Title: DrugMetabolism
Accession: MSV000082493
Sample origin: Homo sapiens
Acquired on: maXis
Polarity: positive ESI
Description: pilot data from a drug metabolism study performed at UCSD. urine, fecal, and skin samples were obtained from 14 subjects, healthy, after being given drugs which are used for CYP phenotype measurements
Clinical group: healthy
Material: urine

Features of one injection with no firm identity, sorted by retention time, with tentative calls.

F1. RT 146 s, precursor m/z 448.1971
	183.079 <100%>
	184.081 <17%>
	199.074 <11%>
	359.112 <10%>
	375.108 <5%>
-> Tentative composition C23H30NO8+. Likely class: Organooxygen compounds. Confidence 0.64.
Annotated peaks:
m/z 375.108 C19H19O8+ loss of C4H11N
m/z 359.112 C19H19O7+ loss of C4H11NO
m/z 199.074 C13H11O2+
m/z 183.079 C13H11O+

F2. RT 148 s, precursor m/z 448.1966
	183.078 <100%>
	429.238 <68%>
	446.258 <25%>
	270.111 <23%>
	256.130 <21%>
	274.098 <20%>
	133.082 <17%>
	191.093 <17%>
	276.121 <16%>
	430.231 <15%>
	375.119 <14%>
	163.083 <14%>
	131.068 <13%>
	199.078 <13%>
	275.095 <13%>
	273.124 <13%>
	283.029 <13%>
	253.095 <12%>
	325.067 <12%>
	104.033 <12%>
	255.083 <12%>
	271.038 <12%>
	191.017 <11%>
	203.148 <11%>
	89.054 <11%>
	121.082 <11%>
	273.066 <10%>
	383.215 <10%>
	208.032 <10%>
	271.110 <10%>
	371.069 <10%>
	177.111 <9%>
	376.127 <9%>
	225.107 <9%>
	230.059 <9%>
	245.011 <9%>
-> Tentative composition C23H30NO8+. A better scan would help confirm this. Confidence 0.74.
Annotated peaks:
m/z 276.121 C15H18NO4+
m/z 273.124 C20H17O+
m/z 271.110 C20H15O+
m/z 270.111 C16H16NO3+
m/z 256.130 C16H18NO2+
m/z 255.083 C12H15O6+
m/z 191.017 C6H7O7+
m/z 183.078 C13H11O+
m/z 177.111 C8H17O4+
m/z 131.068 C6H11O3+
m/z 104.033 C3H6NO3+

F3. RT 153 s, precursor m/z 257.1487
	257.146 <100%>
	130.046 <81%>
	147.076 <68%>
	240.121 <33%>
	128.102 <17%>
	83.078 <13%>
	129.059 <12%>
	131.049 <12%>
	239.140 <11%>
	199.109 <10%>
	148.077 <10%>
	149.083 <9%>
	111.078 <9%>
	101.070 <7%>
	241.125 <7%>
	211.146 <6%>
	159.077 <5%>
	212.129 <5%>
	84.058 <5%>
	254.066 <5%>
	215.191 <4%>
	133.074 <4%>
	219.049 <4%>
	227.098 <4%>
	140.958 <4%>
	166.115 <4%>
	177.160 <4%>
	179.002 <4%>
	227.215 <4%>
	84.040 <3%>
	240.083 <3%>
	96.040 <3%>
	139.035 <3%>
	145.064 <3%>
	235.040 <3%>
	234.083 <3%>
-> Ion C12H21N2O4+, likely [M+H]+ of C12H20N2O4; structure open.

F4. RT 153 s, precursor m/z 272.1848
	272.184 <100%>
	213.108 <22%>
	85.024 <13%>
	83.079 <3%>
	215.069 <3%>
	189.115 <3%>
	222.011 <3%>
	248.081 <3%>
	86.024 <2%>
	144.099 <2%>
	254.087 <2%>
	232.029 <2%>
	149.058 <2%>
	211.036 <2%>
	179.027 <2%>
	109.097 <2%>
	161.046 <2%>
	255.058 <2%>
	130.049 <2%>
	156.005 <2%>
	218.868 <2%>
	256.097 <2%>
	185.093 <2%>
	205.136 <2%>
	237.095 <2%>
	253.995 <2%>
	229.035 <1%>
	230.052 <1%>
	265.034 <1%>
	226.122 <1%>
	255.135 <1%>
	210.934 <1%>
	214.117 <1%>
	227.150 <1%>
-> The ion is C14H26NO4+. A better scan would help confirm this.

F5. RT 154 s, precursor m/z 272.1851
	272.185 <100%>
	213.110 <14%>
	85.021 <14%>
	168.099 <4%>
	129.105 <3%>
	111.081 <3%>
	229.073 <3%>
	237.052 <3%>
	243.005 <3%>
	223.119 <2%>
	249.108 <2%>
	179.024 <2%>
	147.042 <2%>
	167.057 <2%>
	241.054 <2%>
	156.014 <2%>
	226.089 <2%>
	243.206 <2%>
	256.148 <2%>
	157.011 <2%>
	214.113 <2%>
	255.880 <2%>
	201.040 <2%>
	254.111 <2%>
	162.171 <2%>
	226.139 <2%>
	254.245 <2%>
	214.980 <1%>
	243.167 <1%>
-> The ion is C14H26NO4+. A better scan would help confirm this.

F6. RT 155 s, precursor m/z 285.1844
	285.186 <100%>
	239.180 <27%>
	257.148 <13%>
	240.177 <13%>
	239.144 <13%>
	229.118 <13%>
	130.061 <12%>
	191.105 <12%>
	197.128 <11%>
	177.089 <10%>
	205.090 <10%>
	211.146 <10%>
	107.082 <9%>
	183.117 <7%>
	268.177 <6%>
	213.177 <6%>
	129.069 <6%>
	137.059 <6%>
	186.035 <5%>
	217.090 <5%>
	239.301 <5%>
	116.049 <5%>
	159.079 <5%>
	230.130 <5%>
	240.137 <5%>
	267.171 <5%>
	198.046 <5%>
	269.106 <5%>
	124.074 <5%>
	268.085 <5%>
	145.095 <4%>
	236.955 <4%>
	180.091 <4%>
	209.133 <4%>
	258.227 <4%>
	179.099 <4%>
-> Ion C19H25O2+, likely [M+H]+ of C19H24O2; structure open.

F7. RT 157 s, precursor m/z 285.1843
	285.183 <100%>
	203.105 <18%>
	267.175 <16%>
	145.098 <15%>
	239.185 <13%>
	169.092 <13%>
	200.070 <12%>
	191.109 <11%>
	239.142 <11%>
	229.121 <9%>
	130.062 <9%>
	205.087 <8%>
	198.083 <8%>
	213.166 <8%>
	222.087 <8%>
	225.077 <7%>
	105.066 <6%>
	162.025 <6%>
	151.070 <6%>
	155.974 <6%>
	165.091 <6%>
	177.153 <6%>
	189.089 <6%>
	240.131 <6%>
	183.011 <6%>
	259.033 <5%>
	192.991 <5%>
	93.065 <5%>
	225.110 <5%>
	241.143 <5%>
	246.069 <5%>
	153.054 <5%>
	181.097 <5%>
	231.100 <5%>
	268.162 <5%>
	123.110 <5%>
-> Tentative composition C19H25O2+.

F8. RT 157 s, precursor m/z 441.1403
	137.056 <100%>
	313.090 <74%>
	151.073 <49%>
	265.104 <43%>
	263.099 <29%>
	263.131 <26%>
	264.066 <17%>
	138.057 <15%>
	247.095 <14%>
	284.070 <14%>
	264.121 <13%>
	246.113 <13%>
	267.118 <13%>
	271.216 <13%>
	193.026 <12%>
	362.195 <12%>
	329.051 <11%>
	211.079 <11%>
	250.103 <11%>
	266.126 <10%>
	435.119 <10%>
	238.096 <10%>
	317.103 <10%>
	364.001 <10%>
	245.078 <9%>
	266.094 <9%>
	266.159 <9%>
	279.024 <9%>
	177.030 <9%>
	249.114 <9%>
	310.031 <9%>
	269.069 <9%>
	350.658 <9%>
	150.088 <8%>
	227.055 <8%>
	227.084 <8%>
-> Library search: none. Tentative formulas, best first: C17H27N2NaO8P+ 0.15; C21H21N4O7+ 0.11.

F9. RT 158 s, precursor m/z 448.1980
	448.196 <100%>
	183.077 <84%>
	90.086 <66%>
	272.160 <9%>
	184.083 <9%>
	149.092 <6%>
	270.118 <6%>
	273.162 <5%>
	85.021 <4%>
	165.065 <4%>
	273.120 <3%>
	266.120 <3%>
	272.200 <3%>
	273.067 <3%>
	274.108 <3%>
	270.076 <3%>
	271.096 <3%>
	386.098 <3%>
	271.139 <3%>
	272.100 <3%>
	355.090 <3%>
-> Tentative composition C23H30NO8+. Much of the strong signal is not assigned to this ion.

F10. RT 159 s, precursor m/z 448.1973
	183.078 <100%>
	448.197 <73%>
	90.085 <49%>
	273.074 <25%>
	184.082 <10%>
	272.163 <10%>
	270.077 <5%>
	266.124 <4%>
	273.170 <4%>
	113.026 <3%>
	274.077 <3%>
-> Tentative composition C23H30NO8+. Confidence 0.64.
Annotated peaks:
m/z 448.197 C23H30NO8+ (precursor)
m/z 273.170 C14H25O5+
m/z 273.074 C15H13O5+
m/z 272.163 C17H22NO2+
m/z 270.077 C15H12NO4+
m/z 266.124 C10H20NO7+
m/z 183.078 C13H11O+

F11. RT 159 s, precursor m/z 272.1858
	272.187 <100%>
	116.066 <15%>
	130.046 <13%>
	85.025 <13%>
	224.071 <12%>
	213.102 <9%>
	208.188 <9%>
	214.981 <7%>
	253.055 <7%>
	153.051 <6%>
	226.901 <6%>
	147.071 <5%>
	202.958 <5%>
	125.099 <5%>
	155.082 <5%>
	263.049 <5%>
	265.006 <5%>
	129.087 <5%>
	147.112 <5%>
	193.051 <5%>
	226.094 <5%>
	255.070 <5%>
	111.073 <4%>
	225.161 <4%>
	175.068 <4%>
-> Tentative composition C14H26NO4+. A better scan would help confirm this.

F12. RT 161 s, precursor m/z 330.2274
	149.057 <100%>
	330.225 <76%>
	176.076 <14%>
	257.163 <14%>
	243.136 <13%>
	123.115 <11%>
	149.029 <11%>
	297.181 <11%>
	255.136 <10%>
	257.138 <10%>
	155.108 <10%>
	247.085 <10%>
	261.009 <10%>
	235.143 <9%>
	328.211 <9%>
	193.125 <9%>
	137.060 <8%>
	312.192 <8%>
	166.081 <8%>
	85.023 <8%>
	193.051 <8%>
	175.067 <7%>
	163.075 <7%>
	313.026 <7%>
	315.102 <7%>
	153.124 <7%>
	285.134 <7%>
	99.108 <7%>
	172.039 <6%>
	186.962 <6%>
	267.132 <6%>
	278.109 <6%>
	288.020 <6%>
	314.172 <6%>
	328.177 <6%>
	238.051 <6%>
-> Tentative composition C17H32NO5+. A better scan would help confirm this. Much of the strong signal is not assigned to this ion.

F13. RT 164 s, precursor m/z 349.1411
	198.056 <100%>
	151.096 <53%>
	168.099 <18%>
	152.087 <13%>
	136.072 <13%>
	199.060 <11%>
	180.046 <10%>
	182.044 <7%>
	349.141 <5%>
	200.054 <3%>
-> Tentative composition C20H22NaO4+. This ion alone may not settle the call. Much of the strong signal is not assigned to this ion.

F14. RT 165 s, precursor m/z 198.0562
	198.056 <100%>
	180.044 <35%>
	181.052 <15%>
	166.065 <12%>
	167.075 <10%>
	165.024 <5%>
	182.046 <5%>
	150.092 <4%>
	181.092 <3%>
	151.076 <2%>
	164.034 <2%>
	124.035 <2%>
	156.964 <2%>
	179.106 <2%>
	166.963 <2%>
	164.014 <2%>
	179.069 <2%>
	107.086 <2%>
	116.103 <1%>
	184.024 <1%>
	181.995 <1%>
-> The ion is C9H12NO2S+. A better scan would help confirm this.

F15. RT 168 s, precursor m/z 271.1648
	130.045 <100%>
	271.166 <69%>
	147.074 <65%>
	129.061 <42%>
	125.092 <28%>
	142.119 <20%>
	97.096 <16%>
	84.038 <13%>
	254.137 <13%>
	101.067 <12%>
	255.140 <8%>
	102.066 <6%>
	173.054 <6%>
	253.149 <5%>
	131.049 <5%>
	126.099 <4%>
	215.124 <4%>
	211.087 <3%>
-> The ion is C13H23N2O4+. A better scan would help confirm this.

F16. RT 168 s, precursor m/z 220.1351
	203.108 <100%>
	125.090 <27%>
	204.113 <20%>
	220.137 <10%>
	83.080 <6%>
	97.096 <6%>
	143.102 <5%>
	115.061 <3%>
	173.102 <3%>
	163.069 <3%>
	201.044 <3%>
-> Tentative composition C10H22NO2S+. This ion alone may not settle the call. Confidence 0.51.
Annotated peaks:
m/z 220.137 C10H22NO2S+ (precursor)
m/z 203.108 C10H19O2S+ loss of NH3
